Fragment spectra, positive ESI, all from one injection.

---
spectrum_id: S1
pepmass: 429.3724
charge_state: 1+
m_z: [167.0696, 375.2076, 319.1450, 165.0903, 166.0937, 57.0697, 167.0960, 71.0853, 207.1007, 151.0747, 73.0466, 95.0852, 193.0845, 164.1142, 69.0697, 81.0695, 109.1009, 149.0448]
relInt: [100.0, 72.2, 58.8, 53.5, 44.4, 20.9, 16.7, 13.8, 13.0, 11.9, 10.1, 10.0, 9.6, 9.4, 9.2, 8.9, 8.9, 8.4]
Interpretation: Tentative composition C29H49O2+. A better scan would help confirm this. Much of the strong signal is not assigned to this ion. Eluted at 23.2 min.

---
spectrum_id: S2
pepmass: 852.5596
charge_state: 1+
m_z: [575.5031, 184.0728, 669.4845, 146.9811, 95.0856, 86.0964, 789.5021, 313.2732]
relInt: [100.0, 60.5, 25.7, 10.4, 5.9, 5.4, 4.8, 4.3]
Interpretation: Tentative composition C43H83NO13P+. A better scan would help confirm this. Eluted at 23.2 min.
Peak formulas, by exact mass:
95.0856 C7H11+
184.0728 C5H15NO4P+
313.2732 C19H37O3+
575.5031 C37H67O4+
669.4845 C38H70O7P+

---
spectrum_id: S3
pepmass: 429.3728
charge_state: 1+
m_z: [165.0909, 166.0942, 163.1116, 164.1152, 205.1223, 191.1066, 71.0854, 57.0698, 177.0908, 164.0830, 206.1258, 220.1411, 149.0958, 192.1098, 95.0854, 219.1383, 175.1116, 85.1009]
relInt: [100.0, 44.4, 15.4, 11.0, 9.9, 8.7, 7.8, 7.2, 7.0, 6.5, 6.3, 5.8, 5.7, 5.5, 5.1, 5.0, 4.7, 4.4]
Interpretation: Ion C29H49O2+, likely [M+H]+ of C29H48O2; structure open. Eluted at 23.1 min.
Peak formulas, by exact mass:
57.0698 C4H9+
71.0854 C5H11+
85.1009 C6H13+
95.0854 C7H11+
149.0958 C10H13O+
163.1116 C11H15O+
165.0909 C10H13O2+
175.1116 C12H15O+
177.0908 C11H13O2+
191.1066 C12H15O2+
205.1223 C13H17O2+
219.1383 C14H19O2+
Candidates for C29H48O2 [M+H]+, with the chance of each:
0.13 Cc1c(C)c2c(c(C)c1O)C=CC(C)(CCCC(C)CCCC(C)CCCC(C)C)O2
0.03 C=C(C)C(CCC(C)CCCC(C)C)CCC1(C)CCc2c(C)c(O)c(C)c(C)c2O1
0.84 not listed

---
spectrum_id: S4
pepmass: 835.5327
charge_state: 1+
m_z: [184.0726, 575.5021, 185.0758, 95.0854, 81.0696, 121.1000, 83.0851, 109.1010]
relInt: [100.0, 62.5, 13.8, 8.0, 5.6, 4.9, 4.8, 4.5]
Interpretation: Small ions: 95.0854 C7H11+, 81.0696 C6H9+. Eluted at 23.2 min.

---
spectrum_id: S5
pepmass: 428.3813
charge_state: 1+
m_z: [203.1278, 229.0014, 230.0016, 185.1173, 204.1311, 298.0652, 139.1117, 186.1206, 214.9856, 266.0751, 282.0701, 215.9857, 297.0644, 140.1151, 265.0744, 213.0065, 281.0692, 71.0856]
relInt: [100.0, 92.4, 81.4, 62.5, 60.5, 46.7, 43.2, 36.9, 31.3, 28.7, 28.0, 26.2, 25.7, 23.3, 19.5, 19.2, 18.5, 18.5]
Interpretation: Tentative composition C26H51O4+. What was isolated is the M+1 isotope of that ion. Eluted at 23.2 min.

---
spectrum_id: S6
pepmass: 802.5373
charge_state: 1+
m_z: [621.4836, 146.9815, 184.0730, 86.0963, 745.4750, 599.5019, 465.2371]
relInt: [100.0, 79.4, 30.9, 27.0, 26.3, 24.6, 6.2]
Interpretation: Ion C44H78NNaO8P+, likely [M+Na]+ of C44H78NO8P; structure open. Class: Glycerophospholipids. A better scan would help confirm this. Eluted at 23.2 min.
Peak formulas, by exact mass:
86.0963 C5H12N+
146.9815 C2H5NaO4P+
599.5019 C39H67O4+
745.4750 C41H71NaO8P+ (loss of C3H7N)

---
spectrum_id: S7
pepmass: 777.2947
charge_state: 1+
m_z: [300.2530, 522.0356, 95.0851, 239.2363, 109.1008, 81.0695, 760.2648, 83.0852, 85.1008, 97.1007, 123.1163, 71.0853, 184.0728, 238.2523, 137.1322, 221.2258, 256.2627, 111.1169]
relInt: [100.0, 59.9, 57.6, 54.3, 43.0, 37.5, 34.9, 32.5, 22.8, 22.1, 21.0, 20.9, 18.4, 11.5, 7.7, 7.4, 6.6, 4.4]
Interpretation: Neutral losses: NH3 to 760.2648. Small ions: 137.1322 C10H17+, 123.1163 C9H15+, 109.1008 C8H13+, 97.1007 C7H13+, 95.0851 C7H11+, 85.1008 C6H13+, 83.0852 C6H11+, 81.0695 C6H9+, 71.0853 C5H11+. Eluted at 23.3 min.

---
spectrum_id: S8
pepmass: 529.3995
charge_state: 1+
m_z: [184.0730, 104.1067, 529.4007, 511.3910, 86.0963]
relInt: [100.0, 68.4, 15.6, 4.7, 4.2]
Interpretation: Formula candidates: C32H53N2O4+ (81% of fragment height); C25H58N2O7P+ (92% of fragment height). Under C32H53N2O4+: main product ions: 104.1067 C5H14NO+, 86.0963 C5H12N+. Eluted at 23.0 min.

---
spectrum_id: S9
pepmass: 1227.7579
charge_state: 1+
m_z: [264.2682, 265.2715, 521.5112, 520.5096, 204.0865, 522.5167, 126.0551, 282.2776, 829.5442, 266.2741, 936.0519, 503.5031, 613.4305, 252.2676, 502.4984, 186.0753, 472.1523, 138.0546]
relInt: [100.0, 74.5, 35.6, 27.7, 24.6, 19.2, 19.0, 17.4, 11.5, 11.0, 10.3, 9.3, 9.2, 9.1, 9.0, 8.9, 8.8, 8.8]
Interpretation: Ion C60H111N2O23+, likely [M+H]+ of C60H110N2O23; structure open. Eluted at 23.2 min.

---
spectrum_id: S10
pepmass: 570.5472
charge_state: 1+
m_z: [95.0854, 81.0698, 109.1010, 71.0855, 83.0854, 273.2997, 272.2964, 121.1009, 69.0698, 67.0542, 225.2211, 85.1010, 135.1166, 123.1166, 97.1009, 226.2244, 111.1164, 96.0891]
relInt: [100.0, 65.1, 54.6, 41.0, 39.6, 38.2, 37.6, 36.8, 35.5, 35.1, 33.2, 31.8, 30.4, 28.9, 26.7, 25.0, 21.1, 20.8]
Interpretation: Formula candidates: C35H72NO4+ (78% of fragment height). Small ions: 135.1166 C10H15+, 123.1166 C9H15+, 121.1009 C9H13+, 111.1164 C8H15+, 109.1010 C8H13+, 97.1009 C7H13+, 95.0854 C7H11+, 85.1010 C6H13+, 83.0854 C6H11+, 81.0698 C6H9+, 71.0855 C5H11+, 69.0698 C5H9+, 67.0542 C5H7+. Eluted at 23.4 min.

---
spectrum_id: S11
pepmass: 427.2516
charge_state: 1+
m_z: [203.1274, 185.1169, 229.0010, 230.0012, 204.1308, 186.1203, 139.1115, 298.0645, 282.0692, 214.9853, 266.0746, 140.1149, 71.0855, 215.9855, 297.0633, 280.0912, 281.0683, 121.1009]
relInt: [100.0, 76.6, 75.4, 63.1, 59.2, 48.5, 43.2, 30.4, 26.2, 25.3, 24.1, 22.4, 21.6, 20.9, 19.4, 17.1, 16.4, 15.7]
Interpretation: Small ions: 139.1115 C9H15O+, 121.1009 C9H13+, 71.0855 C5H11+. Eluted at 23.2 min.

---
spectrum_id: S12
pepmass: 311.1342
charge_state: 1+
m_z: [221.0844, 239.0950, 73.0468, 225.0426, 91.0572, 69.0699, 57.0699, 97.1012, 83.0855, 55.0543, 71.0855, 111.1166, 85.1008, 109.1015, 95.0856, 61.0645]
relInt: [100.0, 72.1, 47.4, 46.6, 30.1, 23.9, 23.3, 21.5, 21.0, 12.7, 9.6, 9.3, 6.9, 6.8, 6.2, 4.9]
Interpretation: Reads as siloxane background ion. Eluted at 23.1 min.

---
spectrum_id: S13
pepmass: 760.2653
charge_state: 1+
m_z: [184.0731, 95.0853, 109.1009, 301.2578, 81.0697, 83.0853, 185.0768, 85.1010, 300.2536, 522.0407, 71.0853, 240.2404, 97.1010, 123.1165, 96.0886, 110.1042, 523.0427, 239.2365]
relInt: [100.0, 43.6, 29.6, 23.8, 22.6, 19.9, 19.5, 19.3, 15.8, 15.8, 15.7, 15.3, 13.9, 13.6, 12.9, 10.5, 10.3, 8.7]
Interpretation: Small ions: 123.1165 C9H15+, 109.1009 C8H13+, 97.1010 C7H13+, 95.0853 C7H11+, 85.1010 C6H13+, 83.0853 C6H11+, 81.0697 C6H9+, 71.0853 C5H11+. Eluted at 23.3 min.

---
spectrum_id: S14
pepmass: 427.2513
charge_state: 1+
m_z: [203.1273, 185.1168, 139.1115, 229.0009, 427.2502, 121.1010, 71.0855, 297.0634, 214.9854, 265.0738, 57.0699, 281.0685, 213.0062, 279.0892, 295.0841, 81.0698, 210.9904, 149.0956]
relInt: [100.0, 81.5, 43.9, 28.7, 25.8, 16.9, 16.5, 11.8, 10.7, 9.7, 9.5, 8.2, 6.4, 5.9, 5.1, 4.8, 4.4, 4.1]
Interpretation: Formula candidates: C23H39O5S+ (58% of fragment height). Small ions: 139.1115 C9H15O+, 121.1010 C9H13+, 71.0855 C5H11+, 57.0699 C4H9+. Eluted at 23.1 min.

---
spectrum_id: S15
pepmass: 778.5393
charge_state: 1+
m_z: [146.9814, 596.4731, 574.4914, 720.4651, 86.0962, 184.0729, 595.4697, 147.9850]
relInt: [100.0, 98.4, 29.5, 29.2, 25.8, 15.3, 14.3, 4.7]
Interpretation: Tentative composition C44H77NO8P+. Eluted at 23.2 min.

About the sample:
Source: Homo sapiens
Mass spectrometer: Orbitrap Eclipse
Preparation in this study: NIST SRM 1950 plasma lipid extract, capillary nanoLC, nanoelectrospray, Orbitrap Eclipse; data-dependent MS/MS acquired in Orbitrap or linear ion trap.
Sample: material: plasma (NIST SRM 1950 reference material)
Title: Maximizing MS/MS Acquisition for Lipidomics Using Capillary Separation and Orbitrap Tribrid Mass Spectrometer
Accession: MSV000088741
